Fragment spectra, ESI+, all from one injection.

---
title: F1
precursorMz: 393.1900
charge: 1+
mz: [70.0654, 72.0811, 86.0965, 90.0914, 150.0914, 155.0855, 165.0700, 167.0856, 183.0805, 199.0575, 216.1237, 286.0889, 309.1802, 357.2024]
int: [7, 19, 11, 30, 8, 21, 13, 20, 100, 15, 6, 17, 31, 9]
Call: Low-mass fragments fit 155.0855 C12H11+, 150.0914 C9H12NO+, 90.0914 C4H12NO+, 86.0965 C5H12N+, 72.0811 C4H10N+, 70.0654 C4H8N+. tR 1.0 min.

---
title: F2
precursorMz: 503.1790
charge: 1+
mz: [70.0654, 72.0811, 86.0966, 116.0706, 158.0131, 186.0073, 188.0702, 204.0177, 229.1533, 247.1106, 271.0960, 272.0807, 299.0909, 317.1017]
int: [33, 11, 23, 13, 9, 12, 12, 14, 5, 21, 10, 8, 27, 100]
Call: Ranked ion formulas (unconfirmed): C26H28N2NaO7+ (score 0.16, explains 94%). Low-mass fragments fit 116.0706 C5H10NO2+, 86.0966 C5H12N+, 72.0811 C4H10N+, 70.0654 C4H8N+. Often a marker: 86.0966 (leucine or isoleucine immonium), 70.0654 (proline immonium); isomers are possible. tR 0.9 min.

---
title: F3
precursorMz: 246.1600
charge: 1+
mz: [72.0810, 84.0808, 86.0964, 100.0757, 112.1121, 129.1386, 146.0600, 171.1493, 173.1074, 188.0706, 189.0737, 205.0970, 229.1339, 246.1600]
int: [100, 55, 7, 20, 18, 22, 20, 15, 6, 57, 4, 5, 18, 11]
annotation: ["C4H10N+", "C5H10N+", "C5H12N+", "C5H10NO+", "C7H14N+", null, "C9H8NO+", null, "C11H13N2+", null, null, null, "C14H17N2O+", "precursor"]
Call: C14H20N3O+; most likely C14H19N3O as [M+H]+. No structure assigned. tR 0.9 min.

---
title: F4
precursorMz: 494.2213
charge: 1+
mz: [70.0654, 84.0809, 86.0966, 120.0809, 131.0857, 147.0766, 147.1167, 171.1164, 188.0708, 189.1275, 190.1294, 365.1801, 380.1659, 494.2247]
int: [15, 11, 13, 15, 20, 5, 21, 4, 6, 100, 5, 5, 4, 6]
annotation: ["C4H8N+", "C5H10N+", "C5H12N+", "C8H10N+", "C10H11+", "C5H11N2O3+", "C11H15+", "C13H15+", "C11H10NO2+", "C13H17O+", null, "C15H26N4NaO5+", null, "precursor"]
Call: Best ion formula, uncertain: C20H33N5NaO8+. Another ion of the same compound would help confirm this. tR 0.9 min.

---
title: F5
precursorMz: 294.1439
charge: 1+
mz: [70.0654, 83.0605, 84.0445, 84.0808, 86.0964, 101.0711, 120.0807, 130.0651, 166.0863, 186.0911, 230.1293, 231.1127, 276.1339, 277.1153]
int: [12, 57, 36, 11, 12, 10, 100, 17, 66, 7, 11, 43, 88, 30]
annotation: ["C4H8N+", "C4H7N2+", "C4H6NO+", "C5H10N+", "C5H12N+", "C4H9N2O+", "C8H10N+", "C9H8N+", "C9H12NO2+", "C12H12NO+", "C13H16N3O+", "C13H15N2O2+", "C14H18N3O3+", null]
Call: Tentatively Gln-Phe, NC(=O)CCC(N)C(=O)NC(Cc1ccccc1)C(=O)O or a related isomer (C14H19N3O4, [M+H]+). Class: Carboxylic acids and derivatives. tR 0.8 min.
Possible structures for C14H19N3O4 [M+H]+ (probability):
- Gln-Phe, NC(=O)CCC(N)C(=O)NC(Cc1ccccc1)C(=O)O, p=68%
- not listed, p=32%

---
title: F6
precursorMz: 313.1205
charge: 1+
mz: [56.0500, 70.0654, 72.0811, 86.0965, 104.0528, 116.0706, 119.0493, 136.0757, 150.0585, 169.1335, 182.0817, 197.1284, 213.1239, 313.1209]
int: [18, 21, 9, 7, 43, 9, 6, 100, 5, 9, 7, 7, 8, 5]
annotation: ["C3H6N+", "C4H8N+", "C4H10N+", "C5H12N+", "C4H10NS+", "C5H10NO2+", "C8H7O+", "C8H10NO+", "C5H12NO2S+", "C9H17N2O+", "C9H12NO3+", "C10H17N2O2+", "C10H17N2O3+", "precursor"]
Call: C14H21N2O4S+; most likely C14H20N2O4S as [M+H]+. No structure assigned. Class: Carboxylic acids and derivatives. tR 0.8 min.
Possible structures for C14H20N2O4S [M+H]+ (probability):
- Methionyl-tyrosine, CSCCC(N)C(=O)NC(Cc1ccc(O)cc1)C(=O)O, p=49%
- Tyr-Met, CSCCC(NC(=O)C(N)Cc1ccc(O)cc1)C(=O)O, p=4%
- not listed, p=47%

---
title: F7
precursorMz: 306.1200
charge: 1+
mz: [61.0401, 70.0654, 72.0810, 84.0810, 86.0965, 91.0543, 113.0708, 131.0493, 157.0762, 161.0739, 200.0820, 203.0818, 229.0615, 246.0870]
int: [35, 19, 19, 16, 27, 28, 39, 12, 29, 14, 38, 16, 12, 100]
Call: Ranked ion formulas (unconfirmed): C13H16N5O4+ (score 0.29, explains 93%). Low-mass fragments fit 157.0762 C10H9N2+, 113.0708 C5H9N2O+, 91.0543 C7H7+, 86.0965 C5H12N+, 84.0810 C5H10N+, 72.0810 C4H10N+, 70.0654 C4H8N+. Often a marker: 91.0543 (benzyl or tropylium), 86.0965 (leucine or isoleucine immonium), 84.0810 (lysine or pipecolate immonium); isomers are possible. tR 1.0 min.

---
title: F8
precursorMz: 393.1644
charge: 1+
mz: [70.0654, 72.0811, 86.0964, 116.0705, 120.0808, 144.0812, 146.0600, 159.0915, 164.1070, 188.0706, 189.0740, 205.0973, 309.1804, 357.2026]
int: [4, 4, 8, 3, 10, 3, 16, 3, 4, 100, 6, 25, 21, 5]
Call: Low-mass fragments fit 120.0808 C8H10N+, 86.0964 C5H12N+. tR 0.8 min.

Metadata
Organism or sample type: Homo sapiens
MS platform: Q Exactive
Preparation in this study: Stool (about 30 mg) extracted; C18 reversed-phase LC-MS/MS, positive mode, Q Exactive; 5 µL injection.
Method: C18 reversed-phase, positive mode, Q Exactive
Clinical group: inflammatory bowel disease
Material: feces
Data set: SEED - Hyperbaric
